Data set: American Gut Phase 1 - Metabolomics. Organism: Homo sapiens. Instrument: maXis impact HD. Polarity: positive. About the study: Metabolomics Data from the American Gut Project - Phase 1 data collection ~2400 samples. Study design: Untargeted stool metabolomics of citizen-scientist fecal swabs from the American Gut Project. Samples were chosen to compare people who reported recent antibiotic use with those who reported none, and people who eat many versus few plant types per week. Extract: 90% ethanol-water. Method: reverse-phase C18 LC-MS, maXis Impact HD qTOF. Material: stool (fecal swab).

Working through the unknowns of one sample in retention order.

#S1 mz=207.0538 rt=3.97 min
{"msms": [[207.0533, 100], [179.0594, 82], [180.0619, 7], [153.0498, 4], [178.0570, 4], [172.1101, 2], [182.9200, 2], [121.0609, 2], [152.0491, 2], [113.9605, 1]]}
Neutral losses: CO to 179.0594. The ion is C13H7N2O+. A better scan would help confirm this. (p = 0.91).
Possible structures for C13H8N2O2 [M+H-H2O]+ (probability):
  phenazine-1-carboxylic acid, O=C(O)c1cccc2nc3ccccc3nc12 0.30
  not listed 0.70

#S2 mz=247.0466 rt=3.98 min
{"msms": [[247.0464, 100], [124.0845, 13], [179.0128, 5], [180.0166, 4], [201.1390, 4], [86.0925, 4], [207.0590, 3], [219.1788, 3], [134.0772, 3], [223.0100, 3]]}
The ion is C13H8N2NaO2+. Another ion of the same compound would help confirm this.

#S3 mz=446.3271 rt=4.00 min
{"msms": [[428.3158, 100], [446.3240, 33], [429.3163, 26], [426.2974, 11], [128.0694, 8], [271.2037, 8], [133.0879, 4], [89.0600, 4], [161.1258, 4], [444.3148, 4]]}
Neutral losses: H2O to 428.3158. Ion formula probably C24H48NO4S+. A better scan would help confirm this. (p = 0.69)

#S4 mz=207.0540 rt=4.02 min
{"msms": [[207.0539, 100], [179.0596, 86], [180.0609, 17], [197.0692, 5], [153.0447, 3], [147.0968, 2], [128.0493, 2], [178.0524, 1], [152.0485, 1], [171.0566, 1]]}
Neutral losses: CO to 179.0596. Ion formula probably C13H7N2O+. A better scan would help confirm this. (p = 0.84)

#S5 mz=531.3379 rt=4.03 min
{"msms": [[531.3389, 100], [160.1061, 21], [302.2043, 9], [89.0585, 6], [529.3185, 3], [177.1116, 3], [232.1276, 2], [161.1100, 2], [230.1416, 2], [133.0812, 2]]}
By mass alone: 160.1061 C6H14N3O2+, 89.0585 C4H9O2+. Commonly read as 89.0585 (polyethylene glycol unit), though other structures fit.

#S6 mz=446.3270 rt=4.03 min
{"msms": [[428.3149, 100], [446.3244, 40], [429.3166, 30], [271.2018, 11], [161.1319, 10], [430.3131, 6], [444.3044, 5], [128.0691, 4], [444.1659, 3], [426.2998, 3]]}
Neutral losses: H2O to 428.3149. Ion formula probably C24H48NO4S+. A better scan would help confirm this. (p = 0.71)

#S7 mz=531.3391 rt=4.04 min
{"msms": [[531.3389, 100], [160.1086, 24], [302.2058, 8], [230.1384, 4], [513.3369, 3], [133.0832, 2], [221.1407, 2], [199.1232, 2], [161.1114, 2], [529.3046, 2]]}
Unknown.

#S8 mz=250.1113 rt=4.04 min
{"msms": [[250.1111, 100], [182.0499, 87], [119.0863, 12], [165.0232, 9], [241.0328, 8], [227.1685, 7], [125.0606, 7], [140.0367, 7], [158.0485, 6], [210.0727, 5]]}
Ion formula probably C11H16N5S+. Possibly formed in the source.

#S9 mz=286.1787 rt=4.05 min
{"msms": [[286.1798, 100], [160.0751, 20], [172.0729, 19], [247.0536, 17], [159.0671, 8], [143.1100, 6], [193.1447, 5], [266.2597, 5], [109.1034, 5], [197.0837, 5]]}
Not annotated.

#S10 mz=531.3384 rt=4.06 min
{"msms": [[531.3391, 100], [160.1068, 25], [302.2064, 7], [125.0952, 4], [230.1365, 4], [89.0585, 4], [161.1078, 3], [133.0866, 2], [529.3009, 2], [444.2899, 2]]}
By mass alone: 160.1068 C6H14N3O2+, 125.0952 C8H13O+, 89.0585 C4H9O2+.

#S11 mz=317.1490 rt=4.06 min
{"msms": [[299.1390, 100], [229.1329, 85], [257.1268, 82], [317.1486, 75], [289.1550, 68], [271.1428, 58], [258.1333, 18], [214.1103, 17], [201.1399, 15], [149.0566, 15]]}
Neutral losses: CH2O2 to 271.1428, C2H4O2 to 257.1268. The ion is C17H21N2O4+. A better scan would help confirm this.

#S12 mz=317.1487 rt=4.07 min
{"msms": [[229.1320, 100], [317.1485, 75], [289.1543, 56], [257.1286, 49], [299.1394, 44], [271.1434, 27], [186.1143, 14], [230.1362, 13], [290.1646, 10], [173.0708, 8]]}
Neutral losses: CH2O2 to 271.1434. The ion is C17H21N2O4+. A better scan would help confirm this.

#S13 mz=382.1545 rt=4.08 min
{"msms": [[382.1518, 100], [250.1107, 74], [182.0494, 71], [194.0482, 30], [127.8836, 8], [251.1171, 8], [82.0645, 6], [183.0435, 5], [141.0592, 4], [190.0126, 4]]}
Neutral losses: C5H8O4 to 250.1107. Fragment formulas: 250.1107 C11H16N5S+, 194.0482 C7H8N5S+, 183.0435 C12H7O2+, 82.0645 C5H8N+. Likely CSc1nc(NCC=C(C)C)c2ncn(C3OC(CO)C(O)C3O)c2n1 (C16H23N5O4S, [M+H]+). (p = 0.73).
Possible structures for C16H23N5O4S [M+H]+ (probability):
  CSc1nc(NCC=C(C)C)c2ncn(C3OC(CO)C(O)C3O)c2n1 0.73
  not listed 0.27

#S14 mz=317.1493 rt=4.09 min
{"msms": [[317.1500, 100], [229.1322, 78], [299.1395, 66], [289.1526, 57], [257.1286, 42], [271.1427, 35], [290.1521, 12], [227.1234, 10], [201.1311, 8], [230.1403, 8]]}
Neutral losses: CO to 289.1526, CH2O2 to 271.1427, C2H4O2 to 257.1286.

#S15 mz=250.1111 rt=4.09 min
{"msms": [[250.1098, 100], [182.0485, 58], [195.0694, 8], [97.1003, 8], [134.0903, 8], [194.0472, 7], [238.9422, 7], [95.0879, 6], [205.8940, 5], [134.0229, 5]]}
Neutral losses: C4H8 to 194.0472, C5H8 to 182.0485. Likely formula C11H15N5S ([M+H]+, ion C11H16N5S+). A better scan would help confirm this. (p = 0.76).
Possible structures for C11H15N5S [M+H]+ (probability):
  N-(3-methylbut-2-enyl)-2-methylsulfanyl-7H-purin-6-amine, CSc1nc(NCC=C(C)C)c2[nH]cnc2n1 0.15
  not listed 0.85

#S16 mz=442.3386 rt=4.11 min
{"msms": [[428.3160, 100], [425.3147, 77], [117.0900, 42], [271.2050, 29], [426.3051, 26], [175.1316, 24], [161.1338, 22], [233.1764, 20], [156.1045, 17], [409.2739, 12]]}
By mass alone: 117.0900 C6H13O2+.

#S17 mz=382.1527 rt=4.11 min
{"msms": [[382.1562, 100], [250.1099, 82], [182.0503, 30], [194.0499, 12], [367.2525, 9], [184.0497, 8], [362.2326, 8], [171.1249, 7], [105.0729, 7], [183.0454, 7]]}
Neutral losses: C5H8O4 to 250.1099.

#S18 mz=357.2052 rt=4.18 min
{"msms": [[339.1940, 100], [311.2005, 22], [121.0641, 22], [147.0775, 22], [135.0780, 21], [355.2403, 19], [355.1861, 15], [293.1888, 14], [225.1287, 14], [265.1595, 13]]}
Neutral losses: H2O to 339.1940, CH2O2 + H2O to 293.1888. Ion formula probably C22H29O4+.

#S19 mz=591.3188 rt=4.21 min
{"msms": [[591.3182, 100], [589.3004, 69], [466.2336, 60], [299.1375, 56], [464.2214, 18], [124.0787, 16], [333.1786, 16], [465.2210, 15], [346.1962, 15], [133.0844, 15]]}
No annotation.

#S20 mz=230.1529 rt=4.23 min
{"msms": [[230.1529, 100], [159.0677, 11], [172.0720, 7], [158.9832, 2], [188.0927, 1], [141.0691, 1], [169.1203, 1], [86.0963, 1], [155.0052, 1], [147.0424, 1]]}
Fragments: 141.0691 C11H9+, 86.0963 C5H12N+. Likely formula C15H19NO ([M+H]+, ion C15H20NO+).

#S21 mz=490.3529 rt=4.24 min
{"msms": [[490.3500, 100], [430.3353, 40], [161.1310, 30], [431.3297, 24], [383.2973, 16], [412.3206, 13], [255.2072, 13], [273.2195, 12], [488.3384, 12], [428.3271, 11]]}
Ion formula probably C29H48NO5+. A better scan would help confirm this.

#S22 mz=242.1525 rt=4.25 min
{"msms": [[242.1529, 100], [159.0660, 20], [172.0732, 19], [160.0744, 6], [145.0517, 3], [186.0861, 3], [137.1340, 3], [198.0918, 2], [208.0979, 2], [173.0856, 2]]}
The ion is C16H20NO+.

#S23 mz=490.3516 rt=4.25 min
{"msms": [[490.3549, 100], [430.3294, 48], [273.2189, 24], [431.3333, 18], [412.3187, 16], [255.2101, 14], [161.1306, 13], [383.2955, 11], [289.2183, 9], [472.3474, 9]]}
Neutral losses: C2H4O2 to 430.3294. By mass alone: 161.1306 C12H17+.

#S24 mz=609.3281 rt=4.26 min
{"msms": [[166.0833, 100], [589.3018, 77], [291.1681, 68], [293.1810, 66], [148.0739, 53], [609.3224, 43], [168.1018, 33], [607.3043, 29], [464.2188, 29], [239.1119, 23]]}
Fragments: 464.2188 C31H30NO3+, 291.1681 C16H23N2O3+, 239.1119 C10H15N4O3+, 148.0739 C9H10NO+. Likely formula C33H44N4O7 ([M+H]+, ion C33H45N4O7+). (p = 0.79)

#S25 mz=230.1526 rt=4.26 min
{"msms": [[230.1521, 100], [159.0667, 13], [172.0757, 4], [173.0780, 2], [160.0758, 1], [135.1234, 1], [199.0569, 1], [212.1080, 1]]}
Likely formula C15H19NO ([M+H]+, ion C15H20NO+). A better scan would help confirm this. (p = 0.89).
Possible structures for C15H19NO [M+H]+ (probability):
  2-hexyl-1H-quinolin-4-one, CCCCCCc1cc(=O)c2ccccc2[nH]1 (in silico) 0.16
  2-(2,3-dimethylbutyl)quinoline-4-one, CC(C)C(C)Cc1cc(=O)c2ccccc2[nH]1 0.03
  not listed 0.81

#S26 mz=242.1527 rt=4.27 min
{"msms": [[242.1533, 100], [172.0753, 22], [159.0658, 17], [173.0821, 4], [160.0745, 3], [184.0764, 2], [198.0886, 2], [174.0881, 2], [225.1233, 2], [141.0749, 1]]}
The ion is C16H20NO+. A better scan would help confirm this. (p = 0.98)

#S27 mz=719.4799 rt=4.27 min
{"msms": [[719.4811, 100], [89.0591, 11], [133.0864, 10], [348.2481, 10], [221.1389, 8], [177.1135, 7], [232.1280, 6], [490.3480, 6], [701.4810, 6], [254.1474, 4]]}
By mass alone: 89.0591 C4H9O2+. Commonly read as 89.0591 (polyethylene glycol unit), though other structures fit.

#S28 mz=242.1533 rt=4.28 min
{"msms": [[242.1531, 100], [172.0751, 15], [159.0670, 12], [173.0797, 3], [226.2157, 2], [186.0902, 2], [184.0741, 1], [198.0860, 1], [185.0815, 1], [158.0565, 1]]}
Neutral losses: C4H8 to 186.0902. The ion is C16H20NO+. A better scan would help confirm this. (p = 0.98)

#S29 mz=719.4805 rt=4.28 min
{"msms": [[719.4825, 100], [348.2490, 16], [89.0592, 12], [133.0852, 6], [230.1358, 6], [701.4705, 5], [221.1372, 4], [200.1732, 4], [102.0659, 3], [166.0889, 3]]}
By mass alone: 133.0852 C6H13O3+, 89.0592 C4H9O2+. Commonly read as 133.0852 (polyethylene glycol unit), 89.0592 (polyethylene glycol unit), though other structures fit.

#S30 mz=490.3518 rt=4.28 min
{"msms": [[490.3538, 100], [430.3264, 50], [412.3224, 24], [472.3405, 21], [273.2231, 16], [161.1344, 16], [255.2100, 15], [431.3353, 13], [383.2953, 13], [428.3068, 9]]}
Neutral losses: H2O to 472.3405.

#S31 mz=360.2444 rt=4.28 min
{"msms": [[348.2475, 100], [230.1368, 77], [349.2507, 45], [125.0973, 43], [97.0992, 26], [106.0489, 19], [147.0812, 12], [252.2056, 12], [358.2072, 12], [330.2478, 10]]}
By mass alone: 106.0489 C3H8NO3+.

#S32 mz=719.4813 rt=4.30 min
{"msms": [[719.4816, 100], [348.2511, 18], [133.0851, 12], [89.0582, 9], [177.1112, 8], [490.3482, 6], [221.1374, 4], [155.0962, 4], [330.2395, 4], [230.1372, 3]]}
By mass alone: 133.0851 C6H13O3+. Commonly read as 133.0851 (polyethylene glycol unit), though other structures fit.

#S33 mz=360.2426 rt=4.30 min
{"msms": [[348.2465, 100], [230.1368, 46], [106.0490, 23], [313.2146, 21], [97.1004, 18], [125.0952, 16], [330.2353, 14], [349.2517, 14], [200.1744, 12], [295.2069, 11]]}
By mass alone: 125.0952 C8H13O+, 106.0490 C3H8NO3+, 97.1004 C7H13+.

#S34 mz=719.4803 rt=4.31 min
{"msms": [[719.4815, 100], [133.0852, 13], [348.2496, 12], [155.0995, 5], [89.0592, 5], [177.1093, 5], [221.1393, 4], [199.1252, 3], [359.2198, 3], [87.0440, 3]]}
By mass alone: 133.0852 C6H13O3+, 89.0592 C4H9O2+, 87.0440 C4H7O2+. Commonly read as 133.0852 (polyethylene glycol unit), 89.0592 (polyethylene glycol unit), though other structures fit.
